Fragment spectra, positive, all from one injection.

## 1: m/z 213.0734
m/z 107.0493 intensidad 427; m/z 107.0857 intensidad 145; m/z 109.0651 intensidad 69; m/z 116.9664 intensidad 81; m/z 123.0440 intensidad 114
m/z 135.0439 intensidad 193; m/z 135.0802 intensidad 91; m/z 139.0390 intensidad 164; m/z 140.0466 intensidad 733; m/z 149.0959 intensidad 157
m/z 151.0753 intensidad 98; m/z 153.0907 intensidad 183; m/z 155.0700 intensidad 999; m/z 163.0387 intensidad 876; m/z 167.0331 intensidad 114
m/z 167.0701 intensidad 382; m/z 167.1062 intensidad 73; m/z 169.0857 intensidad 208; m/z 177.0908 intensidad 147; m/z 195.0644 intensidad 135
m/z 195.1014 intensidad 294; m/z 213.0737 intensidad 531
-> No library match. Formula: undetermined. Low-mass fragments fit 139.0390 C7H7O3+. RT = 0.6 min

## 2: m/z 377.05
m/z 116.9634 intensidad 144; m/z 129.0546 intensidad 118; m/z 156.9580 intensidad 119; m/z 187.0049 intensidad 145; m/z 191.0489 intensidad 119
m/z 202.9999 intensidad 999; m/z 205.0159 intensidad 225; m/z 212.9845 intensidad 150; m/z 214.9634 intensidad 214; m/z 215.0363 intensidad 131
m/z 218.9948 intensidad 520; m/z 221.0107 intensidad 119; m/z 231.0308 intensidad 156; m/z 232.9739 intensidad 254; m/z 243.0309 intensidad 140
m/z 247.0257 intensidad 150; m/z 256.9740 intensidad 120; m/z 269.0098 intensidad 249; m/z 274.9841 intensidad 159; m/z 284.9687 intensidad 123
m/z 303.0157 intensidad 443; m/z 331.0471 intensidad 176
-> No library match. Formula: undetermined. Low-mass fragments fit 129.0546 C6H9O3+. RT = 0.6 min

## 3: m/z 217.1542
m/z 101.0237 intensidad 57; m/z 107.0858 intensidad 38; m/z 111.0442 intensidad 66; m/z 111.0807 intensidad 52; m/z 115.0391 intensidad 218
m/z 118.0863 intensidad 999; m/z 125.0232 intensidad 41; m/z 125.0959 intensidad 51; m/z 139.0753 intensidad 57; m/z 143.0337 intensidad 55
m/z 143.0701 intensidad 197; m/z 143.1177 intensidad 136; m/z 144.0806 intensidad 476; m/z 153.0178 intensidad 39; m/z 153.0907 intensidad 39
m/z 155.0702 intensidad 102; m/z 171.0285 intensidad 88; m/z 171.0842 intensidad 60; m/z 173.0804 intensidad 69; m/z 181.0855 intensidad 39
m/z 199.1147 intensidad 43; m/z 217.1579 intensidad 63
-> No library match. Formula: undetermined. Low-mass fragments fit 118.0863 C5H12NO2+, 115.0391 C5H7O3+, 111.0807 C7H11O+, 101.0237 C4H5O3+. RT = 0.6 min

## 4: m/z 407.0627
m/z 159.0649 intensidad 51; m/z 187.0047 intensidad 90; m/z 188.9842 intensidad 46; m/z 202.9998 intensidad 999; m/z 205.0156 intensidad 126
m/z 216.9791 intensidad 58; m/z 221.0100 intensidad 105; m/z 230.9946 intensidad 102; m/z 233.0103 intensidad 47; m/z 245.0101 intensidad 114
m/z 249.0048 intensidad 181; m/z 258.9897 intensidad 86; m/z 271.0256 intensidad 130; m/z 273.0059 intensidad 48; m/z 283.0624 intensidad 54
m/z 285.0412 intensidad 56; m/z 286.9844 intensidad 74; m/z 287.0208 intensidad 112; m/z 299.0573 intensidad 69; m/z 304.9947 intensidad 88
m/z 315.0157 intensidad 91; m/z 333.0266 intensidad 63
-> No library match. Formula: undetermined. RT = 0.6 min

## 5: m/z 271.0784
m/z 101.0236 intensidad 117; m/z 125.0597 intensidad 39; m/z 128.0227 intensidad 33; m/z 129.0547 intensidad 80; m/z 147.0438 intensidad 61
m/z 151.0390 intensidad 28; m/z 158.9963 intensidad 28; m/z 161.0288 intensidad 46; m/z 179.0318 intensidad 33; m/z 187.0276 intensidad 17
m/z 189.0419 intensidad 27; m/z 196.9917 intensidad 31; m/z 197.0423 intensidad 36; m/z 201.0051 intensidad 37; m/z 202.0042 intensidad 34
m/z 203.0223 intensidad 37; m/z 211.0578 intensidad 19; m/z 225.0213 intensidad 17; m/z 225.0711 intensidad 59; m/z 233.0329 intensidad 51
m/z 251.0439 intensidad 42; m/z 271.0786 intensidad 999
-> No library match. Formula: undetermined. Low-mass fragments fit 129.0547 C6H9O3+, 125.0597 C7H9O2+, 101.0236 C4H5O3+. RT = 0.6 min

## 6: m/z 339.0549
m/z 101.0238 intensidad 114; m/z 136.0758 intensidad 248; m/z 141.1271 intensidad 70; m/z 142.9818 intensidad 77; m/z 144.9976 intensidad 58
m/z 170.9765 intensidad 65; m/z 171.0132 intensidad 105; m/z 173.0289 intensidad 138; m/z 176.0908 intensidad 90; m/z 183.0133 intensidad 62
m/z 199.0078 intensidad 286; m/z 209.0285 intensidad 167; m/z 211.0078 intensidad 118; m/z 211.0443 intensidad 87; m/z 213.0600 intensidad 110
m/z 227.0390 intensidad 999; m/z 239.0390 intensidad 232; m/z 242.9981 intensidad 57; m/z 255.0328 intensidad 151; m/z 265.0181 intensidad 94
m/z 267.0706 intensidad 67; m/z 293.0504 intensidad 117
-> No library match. Formula: undetermined. Low-mass fragments fit 136.0758 C8H10NO+, 101.0238 C4H5O3+. Often a marker: 136.0758 (tyrosine immonium); isomers are possible. RT = 0.6 min

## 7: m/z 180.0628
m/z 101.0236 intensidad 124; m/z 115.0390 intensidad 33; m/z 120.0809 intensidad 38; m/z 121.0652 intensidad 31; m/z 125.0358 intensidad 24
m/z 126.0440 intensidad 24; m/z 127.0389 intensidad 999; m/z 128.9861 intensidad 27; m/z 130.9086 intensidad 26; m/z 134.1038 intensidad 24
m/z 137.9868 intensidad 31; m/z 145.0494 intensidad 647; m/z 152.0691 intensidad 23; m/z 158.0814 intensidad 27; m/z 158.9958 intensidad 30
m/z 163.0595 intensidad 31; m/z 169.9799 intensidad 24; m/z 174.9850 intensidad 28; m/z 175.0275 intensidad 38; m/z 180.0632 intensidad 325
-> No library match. Formula: undetermined. Low-mass fragments fit 127.0389 C6H7O3+, 101.0236 C4H5O3+. RT = 0.6 min

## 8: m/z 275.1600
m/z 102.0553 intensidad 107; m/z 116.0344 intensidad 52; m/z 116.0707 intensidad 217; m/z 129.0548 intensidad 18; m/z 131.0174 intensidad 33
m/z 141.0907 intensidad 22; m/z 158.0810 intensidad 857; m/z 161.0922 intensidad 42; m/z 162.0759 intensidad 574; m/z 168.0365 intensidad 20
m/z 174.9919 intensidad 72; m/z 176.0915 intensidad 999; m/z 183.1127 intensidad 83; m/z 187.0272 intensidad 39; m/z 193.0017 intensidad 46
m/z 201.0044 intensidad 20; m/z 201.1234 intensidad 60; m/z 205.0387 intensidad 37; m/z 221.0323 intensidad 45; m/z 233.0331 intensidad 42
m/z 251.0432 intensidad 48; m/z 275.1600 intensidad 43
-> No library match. Formula: undetermined. Low-mass fragments fit 116.0707 C5H10NO2+, 116.0344 C4H6NO3+, 102.0553 C4H8NO2+. RT = 0.6 min

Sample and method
Listed for the study as a whole: Homo sapiens, Felis catus
Instrument: qExactive
Method: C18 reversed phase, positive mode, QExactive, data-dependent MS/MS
Extract: 70% methanol swab extract
Study: Fermentation Festival Samples GNPS
Repository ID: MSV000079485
